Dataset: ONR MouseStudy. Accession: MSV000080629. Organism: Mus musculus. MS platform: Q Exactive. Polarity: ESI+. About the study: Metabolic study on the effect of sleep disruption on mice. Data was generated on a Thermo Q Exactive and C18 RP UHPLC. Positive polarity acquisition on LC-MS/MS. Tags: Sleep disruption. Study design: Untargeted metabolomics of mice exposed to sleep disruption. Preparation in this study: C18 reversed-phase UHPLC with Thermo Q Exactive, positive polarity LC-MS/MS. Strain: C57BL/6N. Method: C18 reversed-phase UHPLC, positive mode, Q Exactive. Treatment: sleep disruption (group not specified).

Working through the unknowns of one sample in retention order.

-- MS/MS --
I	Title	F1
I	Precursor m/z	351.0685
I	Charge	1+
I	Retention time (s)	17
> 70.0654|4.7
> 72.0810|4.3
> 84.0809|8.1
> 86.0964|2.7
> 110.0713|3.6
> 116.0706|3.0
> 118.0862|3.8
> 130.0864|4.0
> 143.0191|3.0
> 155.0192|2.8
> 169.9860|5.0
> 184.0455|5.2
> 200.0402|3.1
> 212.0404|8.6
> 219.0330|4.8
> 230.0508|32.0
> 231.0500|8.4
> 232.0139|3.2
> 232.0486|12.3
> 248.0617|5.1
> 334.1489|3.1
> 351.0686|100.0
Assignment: Small ions: 130.0864 C6H12NO2+, 118.0862 C5H12NO2+, 116.0706 C5H10NO2+, 110.0713 C5H8N3+, 86.0964 C5H12N+, 84.0809 C5H10N+, 72.0810 C4H10N+, 70.0654 C4H8N+.

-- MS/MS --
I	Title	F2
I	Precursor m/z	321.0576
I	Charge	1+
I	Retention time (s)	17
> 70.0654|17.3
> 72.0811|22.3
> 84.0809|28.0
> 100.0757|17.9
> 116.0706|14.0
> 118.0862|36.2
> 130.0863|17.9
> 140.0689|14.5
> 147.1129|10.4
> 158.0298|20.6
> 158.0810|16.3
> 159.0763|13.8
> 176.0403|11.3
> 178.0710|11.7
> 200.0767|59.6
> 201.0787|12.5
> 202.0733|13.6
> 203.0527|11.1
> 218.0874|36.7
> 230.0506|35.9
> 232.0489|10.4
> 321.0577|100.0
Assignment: Small ions: 159.0763 C6H11N2O3+, 130.0863 C6H12NO2+, 118.0862 C5H12NO2+, 116.0706 C5H10NO2+, 100.0757 C5H10NO+, 84.0809 C5H10N+, 72.0811 C4H10N+, 70.0654 C4H8N+.

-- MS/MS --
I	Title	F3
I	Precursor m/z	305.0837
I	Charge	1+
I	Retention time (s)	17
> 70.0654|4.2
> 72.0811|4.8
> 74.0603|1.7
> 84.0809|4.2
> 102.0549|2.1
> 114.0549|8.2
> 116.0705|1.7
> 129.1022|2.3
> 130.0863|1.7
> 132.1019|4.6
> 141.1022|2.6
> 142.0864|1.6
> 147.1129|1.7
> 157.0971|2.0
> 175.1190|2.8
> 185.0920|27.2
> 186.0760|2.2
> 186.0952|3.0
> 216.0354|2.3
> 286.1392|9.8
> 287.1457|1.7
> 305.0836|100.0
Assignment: Small ions: 157.0971 C7H13N2O2+, 141.1022 C7H13N2O+, 130.0863 C6H12NO2+, 116.0705 C5H10NO2+, 114.0549 C5H8NO2+, 102.0549 C4H8NO2+, 84.0809 C5H10N+, 74.0603 C3H8NO+, 72.0811 C4H10N+, 70.0654 C4H8N+.

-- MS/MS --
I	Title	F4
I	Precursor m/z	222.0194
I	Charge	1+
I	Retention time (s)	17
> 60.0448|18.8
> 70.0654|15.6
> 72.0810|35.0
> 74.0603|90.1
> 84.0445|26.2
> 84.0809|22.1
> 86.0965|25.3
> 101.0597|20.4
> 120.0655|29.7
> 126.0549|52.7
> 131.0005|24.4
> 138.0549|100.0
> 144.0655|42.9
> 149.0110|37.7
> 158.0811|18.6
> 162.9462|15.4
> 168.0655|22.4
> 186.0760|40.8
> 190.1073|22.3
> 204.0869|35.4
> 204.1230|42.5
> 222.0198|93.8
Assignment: Ion formula probably C5H13KNO4S+. The call may need more than this one scan. Much of the strong signal is not assigned to this ion.

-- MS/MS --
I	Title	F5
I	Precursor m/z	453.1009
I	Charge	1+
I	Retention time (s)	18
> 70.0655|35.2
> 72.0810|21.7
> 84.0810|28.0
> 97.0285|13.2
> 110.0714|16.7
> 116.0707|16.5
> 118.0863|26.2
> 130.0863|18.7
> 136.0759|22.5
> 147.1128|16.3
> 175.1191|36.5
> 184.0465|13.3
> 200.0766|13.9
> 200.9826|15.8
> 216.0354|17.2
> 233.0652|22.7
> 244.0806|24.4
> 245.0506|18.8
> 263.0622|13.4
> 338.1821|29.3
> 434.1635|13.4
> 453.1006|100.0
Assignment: Small ions: 147.1128 C6H15N2O2+, 136.0759 C8H10NO+, 130.0863 C6H12NO2+, 118.0863 C5H12NO2+, 116.0707 C5H10NO2+, 110.0714 C5H8N3+, 97.0285 C5H5O2+, 84.0810 C5H10N+, 72.0810 C4H10N+, 70.0655 C4H8N+.

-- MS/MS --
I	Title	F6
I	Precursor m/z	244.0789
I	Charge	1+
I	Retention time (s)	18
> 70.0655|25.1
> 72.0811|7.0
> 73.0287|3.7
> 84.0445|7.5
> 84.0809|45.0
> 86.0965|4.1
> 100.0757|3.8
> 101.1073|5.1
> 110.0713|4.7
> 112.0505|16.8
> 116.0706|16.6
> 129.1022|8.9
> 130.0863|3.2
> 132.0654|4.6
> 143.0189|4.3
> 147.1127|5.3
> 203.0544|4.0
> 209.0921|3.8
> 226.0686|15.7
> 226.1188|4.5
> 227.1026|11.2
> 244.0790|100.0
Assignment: Likely formula C8H15NO6 ([M+Na]+, ion C8H15NNaO6+). Likely class: Organooxygen compounds. Confidence 0.85.
Structure candidates for C8H15NO6 [M+Na]+, most likely first: 0.25 N-acetylglucosamine, CC(=O)NC1C(O)OC(CO)C(O)C1O; 0.14 CN(C=O)C1C(O)OC(CO)C(O)C1O; 0.09 N-Acetyl-D-Mannosamine, CC(=O)NC(C=O)C(O)C(O)C(O)CO; 0.52 none of these
Peak formulas, by exact mass: 70.0655 C4H8N+; 72.0811 C4H10N+; 73.0287 C3H5O2+; 84.0445 C4H6NO+; 84.0809 C5H10N+; 86.0965 C5H12N+; 100.0757 C5H10NO+; 116.0706 C5H10NO2+; 130.0863 C6H12NO2+; 132.0654 C5H10NO3+; 203.0544 C8H11O6+ loss of H4NNa; 226.0686 C8H13NNaO5+ loss of H2O; 244.0790 precursor

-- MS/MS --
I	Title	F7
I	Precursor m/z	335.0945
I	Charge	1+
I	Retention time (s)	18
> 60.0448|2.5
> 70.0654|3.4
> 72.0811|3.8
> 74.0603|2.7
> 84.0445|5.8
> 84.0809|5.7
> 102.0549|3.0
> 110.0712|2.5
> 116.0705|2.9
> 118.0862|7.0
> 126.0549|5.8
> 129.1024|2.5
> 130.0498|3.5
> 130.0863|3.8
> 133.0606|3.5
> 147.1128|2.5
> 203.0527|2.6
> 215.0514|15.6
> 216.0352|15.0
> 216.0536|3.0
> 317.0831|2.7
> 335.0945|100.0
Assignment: Mass differences fit H2O to 317.0831, C5H8O4 to 203.0527. Small ions: 130.0863 C6H12NO2+, 130.0498 C5H8NO3+, 129.1024 C6H13N2O+, 126.0549 C6H8NO2+, 118.0862 C5H12NO2+, 116.0705 C5H10NO2+, 110.0712 C5H8N3+, 102.0549 C4H8NO2+, 84.0809 C5H10N+, 84.0445 C4H6NO+, 74.0603 C3H8NO+, 72.0811 C4H10N+, 70.0654 C4H8N+, 60.0448 C2H6NO+.

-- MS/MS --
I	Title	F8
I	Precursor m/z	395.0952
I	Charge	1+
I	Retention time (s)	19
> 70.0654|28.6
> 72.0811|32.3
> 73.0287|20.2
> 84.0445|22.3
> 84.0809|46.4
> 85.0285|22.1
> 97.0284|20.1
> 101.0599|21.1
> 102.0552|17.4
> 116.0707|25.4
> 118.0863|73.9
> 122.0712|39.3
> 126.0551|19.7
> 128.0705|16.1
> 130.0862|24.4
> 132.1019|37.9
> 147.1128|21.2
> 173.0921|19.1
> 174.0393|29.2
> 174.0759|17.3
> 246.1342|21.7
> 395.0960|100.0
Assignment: Small ions: 173.0921 C7H13N2O3+, 147.1128 C6H15N2O2+, 132.1019 C6H14NO2+, 130.0862 C6H12NO2+, 128.0705 C6H10NO2+, 126.0551 C6H8NO2+, 122.0712 C6H8N3+, 118.0863 C5H12NO2+, 116.0707 C5H10NO2+, 102.0552 C4H8NO2+, 101.0599 C5H9O2+, 97.0284 C5H5O2+, 85.0285 C4H5O2+, 84.0809 C5H10N+, 84.0445 C4H6NO+, 73.0287 C3H5O2+, 72.0811 C4H10N+, 70.0654 C4H8N+.

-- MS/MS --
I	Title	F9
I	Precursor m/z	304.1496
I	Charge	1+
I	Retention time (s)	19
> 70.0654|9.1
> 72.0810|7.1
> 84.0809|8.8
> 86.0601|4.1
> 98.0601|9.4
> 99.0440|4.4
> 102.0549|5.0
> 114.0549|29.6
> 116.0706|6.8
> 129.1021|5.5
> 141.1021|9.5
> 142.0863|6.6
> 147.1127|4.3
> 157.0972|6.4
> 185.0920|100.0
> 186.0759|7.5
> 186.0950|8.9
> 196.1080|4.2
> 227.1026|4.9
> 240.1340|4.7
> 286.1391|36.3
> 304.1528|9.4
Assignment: [M+H]+ of C12H21N3O6, probably Nicotianamine, NC(CCNC(CCN1CCC1C(=O)O)C(=O)O)C(=O)O. Confidence 0.73.
Structure candidates for C12H21N3O6 [M+H]+, most likely first: 0.73 Nicotianamine, NC(CCNC(CCN1CCC1C(=O)O)C(=O)O)C(=O)O; 0.27 none of these
Peak formulas, by exact mass: 70.0654 C4H8N+; 72.0810 C4H10N+; 84.0809 C5H10N+; 86.0601 C4H8NO+; 98.0601 C5H8NO+; 99.0440 C5H7O2+; 102.0549 C4H8NO2+; 114.0549 C5H8NO2+ from *CN1CCC1C(=O)O; 116.0706 C5H10NO2+ from *CN1CCC1C(=O)O; 129.1021 C6H13N2O+; 141.1021 C7H13N2O+; 142.0863 C7H12NO2+; 147.1127 C6H15N2O2+; 157.0972 C7H13N2O2+; 185.0920 C8H13N2O3+; 186.0759 C8H12NO4+ from *C(CCN1CCC1C(=O)O)C(=O)O; 196.1080 C9H14N3O2+; 227.1026 C10H15N2O4+ loss of C2H7NO2; 240.1340 C11H18N3O3+ loss of CH2O2 + H2O; 286.1391 C12H20N3O5+ loss of H2O; 304.1528 precursor

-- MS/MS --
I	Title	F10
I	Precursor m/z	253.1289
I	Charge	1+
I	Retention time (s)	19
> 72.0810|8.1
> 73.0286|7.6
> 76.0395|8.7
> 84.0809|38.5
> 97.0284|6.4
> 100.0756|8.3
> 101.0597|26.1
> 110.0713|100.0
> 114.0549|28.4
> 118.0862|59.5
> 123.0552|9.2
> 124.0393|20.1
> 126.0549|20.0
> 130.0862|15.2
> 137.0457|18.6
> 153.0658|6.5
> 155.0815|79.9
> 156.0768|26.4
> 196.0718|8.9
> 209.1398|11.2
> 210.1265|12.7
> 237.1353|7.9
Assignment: Mass differences fit CO2 to 209.1398. Small ions: 156.0768 C6H10N3O2+, 155.0815 C7H11N2O2+, 153.0658 C7H9N2O2+, 137.0457 C5H5N4O+, 130.0862 C6H12NO2+, 126.0549 C6H8NO2+, 124.0393 C6H6NO2+, 123.0552 C6H7N2O+, 118.0862 C5H12NO2+, 114.0549 C5H8NO2+, 110.0713 C5H8N3+, 101.0597 C5H9O2+, 100.0756 C5H10NO+, 84.0809 C5H10N+, 76.0395 C2H6NO2+, 73.0286 C3H5O2+, 72.0810 C4H10N+. Candidate ion formulas, none certain: C11H17N4O3+ (score 0.20, explains 96%).

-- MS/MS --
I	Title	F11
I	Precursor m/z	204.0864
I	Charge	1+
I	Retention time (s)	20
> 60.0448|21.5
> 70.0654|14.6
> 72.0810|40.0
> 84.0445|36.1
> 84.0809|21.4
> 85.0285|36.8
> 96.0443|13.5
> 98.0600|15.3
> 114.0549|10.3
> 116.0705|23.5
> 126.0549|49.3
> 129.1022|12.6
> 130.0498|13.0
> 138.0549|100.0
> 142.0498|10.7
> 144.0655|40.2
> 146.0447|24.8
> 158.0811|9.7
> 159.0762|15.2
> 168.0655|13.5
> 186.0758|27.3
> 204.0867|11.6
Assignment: [M+H-H2O]+ of C8H15NO6; probably N-acetylglucosamine, CC(=O)NC1C(O)OC(CO)C(O)C1O or a near isomer. Likely class: Organooxygen compounds. Confidence 0.73.
Structure candidates for C8H15NO6 [M+H-H2O]+, most likely first: 0.42 N-acetylglucosamine, CC(=O)NC1C(O)OC(CO)C(O)C1O; 0.05 N-Acetyl-D-Mannosamine, CC(=O)NC(C=O)C(O)C(O)C(O)CO; 0.04 CC(=O)NC1C(O)C(O)OC(CO)C1O; 0.49 none of these
Peak formulas, by exact mass: 60.0448 C2H6NO+; 70.0654 C4H8N+; 72.0810 C4H10N+; 84.0445 C4H6NO+; 84.0809 C5H10N+; 85.0285 C4H5O2+; 96.0443 C5H6NO+; 98.0600 C5H8NO+; 114.0549 C5H8NO2+ loss of C3H6O3; 116.0705 C5H10NO2+ loss of C3H4O3; 126.0549 C6H8NO2+ loss of C2H6O3; 130.0498 C5H8NO3+ loss of C3H6O2; 138.0549 C7H8NO2+ loss of CH6O3; 142.0498 C6H8NO3+ loss of C2H6O2; 144.0655 C6H10NO3+ loss of C2H4O2; 146.0447 C5H8NO4+ loss of C3H6O; 158.0811 C7H12NO3+ loss of CH2O2; 168.0655 C8H10NO3+ loss of 2 H2O; 186.0758 C8H12NO4+ loss of H2O; 204.0867 precursor

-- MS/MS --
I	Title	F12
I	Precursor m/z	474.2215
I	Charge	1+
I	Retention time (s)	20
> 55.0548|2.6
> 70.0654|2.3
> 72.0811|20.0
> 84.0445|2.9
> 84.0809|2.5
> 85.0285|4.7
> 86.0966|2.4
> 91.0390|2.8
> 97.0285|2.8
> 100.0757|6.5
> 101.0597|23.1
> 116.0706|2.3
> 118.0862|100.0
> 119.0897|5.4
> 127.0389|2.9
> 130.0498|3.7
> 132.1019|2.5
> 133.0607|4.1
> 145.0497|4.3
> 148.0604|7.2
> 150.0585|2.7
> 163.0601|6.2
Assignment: Small ions: 118.0862 C5H12NO2+, 101.0597 C5H9O2+, 100.0757 C5H10NO+, 72.0811 C4H10N+.

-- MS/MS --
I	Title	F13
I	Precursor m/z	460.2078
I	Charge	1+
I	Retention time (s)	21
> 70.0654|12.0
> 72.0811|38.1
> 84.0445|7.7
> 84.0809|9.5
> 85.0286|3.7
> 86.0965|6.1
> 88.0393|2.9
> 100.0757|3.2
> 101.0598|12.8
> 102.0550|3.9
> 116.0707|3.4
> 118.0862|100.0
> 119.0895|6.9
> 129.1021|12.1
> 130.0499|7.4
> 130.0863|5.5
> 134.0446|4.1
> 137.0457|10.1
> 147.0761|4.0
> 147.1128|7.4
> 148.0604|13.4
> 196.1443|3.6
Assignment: Candidate ion formulas, none certain: C23H30N3O7+ (score 0.57, explains 91%). Top candidate: [M+H]+ of C23H29N3O7. If C23H30N3O7+: peaks explained: 148.0604 C5H10NO4+, 147.1128 C6H15N2O2+, 147.0761 C5H11N2O3+, 134.0446 C4H8NO4+, 130.0863 C6H12NO2+, 130.0499 C5H8NO3+, 129.1021 C6H13N2O+, 118.0862 C5H12NO2+, 101.0598 C5H9O2+, 86.0965 C5H12N+, 84.0809 C5H10N+, 84.0445 C4H6NO+, 72.0811 C4H10N+, 70.0654 C4H8N+.

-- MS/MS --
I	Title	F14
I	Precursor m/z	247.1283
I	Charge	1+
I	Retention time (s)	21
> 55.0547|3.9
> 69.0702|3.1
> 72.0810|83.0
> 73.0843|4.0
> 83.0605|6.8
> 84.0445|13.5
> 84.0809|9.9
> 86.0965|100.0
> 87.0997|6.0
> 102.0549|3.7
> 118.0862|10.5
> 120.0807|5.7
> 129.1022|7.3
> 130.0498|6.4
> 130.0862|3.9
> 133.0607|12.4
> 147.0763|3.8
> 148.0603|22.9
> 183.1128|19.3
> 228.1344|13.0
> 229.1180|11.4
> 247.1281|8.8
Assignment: Likely formula C10H18N2O5 ([M+H]+, ion C10H19N2O5+). Confidence 0.99.
Structure candidates for C10H18N2O5 [M+H]+, most likely first: 0.13 Ile-Asp, CCC(C)C(N)C(=O)NC(CC(=O)O)C(=O)O; 0.11 Leu-Asp, CC(C)CC(N)C(=O)NC(CC(=O)O)C(=O)O; 0.07 Asp-Ile, CCC(C)C(NC(=O)C(N)CC(=O)O)C(=O)O; 0.69 none of these
Peak formulas, by exact mass: 72.0810 C4H10N+; 83.0605 C4H7N2+; 84.0445 C4H6NO+; 84.0809 C5H10N+; 86.0965 C5H12N+; 118.0862 C5H12NO2+; 120.0807 C8H10N+; 129.1022 C6H13N2O+; 130.0498 C5H8NO3+; 133.0607 C4H9N2O3+; 148.0603 C5H10NO4+ loss of C5H9NO; 183.1128 C9H15N2O2+ loss of CH2O2 + H2O; 229.1180 C10H17N2O4+ loss of H2O; 247.1281 precursor

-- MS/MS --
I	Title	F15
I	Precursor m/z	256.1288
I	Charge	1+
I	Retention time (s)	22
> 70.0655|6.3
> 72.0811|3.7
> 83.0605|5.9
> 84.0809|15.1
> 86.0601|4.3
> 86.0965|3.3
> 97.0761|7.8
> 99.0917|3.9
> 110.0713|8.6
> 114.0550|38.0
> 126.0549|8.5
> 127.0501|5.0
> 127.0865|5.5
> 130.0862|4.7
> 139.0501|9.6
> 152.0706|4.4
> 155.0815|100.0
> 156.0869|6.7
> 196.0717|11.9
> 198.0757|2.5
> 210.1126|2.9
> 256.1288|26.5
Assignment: The ion is C11H18N3O4+. This scan alone may not settle the call. Confidence 0.93.
Peak formulas, by exact mass: 70.0655 C4H8N+; 83.0605 C4H7N2+; 84.0809 C5H10N+; 86.0601 C4H8NO+; 97.0761 C5H9N2+; 110.0713 C5H8N3+; 114.0550 C5H8NO2+; 126.0549 C6H8NO2+; 127.0501 C5H7N2O2+; 127.0865 C6H11N2O+; 130.0862 C6H12NO2+; 139.0501 C6H7N2O2+; 152.0706 C8H10NO2+; 155.0815 C7H11N2O2+; 196.0717 C8H10N3O3+ loss of C3H8O; 256.1288 precursor
